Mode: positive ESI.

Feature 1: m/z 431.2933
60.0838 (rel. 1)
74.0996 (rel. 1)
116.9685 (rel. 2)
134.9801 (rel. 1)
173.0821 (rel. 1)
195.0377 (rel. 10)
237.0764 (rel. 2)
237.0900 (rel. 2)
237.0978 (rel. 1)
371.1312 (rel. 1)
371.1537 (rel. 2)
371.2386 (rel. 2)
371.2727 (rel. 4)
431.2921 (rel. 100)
Neutral losses: C2H4O2 to 371.2727. Retention time: 13.8 min.

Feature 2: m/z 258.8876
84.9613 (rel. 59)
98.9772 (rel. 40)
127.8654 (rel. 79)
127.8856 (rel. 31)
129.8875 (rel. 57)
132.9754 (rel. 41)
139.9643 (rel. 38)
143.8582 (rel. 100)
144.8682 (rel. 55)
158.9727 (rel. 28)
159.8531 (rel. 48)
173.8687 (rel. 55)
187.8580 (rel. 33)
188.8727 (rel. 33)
Reads as inorganic or metal-containing ion. This scan alone may not settle the call. Retention time: 14.3 min.

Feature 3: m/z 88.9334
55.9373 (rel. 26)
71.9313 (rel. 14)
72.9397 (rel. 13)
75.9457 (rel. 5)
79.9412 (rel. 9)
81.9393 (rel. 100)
Reads as inorganic or metal-containing ion. Retention time: 14.3 min.

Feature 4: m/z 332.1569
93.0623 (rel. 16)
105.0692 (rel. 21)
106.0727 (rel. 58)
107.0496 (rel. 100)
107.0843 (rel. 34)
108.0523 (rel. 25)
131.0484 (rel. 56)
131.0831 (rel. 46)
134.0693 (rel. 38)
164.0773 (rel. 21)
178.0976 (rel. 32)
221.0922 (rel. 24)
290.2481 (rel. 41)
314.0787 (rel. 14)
Unknown. Retention time: 13.5 min.

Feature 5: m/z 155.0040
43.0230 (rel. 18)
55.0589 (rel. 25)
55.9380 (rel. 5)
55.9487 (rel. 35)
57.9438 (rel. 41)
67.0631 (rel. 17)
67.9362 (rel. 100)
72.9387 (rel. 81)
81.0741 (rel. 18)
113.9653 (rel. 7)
Reads as inorganic or metal-containing ion. Retention time: 14.3 min.

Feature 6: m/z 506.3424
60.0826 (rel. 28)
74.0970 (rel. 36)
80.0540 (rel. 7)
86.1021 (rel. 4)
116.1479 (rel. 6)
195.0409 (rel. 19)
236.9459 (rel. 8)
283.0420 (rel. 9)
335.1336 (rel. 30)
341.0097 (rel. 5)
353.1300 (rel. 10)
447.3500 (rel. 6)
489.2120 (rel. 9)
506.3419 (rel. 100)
Fragments with one fitting formula: 74.0970 C4H12N+, 60.0826 C3H10N+. Retention time: 13.6 min.

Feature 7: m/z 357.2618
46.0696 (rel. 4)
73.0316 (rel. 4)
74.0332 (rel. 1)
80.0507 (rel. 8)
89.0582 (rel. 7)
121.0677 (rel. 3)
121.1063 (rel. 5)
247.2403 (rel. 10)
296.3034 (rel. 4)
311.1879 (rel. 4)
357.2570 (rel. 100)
Fragments with one fitting formula: 89.0582 C4H9O2+, 80.0507 C5H6N+. Retention time: 13.6 min.

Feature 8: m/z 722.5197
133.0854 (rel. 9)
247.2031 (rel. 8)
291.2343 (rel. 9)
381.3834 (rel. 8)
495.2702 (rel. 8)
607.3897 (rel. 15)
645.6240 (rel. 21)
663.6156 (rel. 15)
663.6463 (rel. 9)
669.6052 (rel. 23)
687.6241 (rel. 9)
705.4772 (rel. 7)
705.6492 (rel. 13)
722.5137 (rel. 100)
No annotation. Retention time: 13.7 min.

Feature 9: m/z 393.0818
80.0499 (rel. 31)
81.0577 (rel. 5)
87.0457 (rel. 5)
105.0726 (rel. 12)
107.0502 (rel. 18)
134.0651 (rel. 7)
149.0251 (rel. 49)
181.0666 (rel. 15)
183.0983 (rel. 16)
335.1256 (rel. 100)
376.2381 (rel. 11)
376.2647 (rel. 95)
Fragments with one fitting formula: 87.0457 C4H7O2+, 80.0499 C5H6N+. Retention time: 13.9 min.

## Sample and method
Source given for the study: unidentified soil organisms
MS platform: TripleTOF 5600
Method: positive mode, TripleTOF 5600
Material: soil
Study: Nitrogen deposition soil samples
Tags: untargeted soil metabolomics
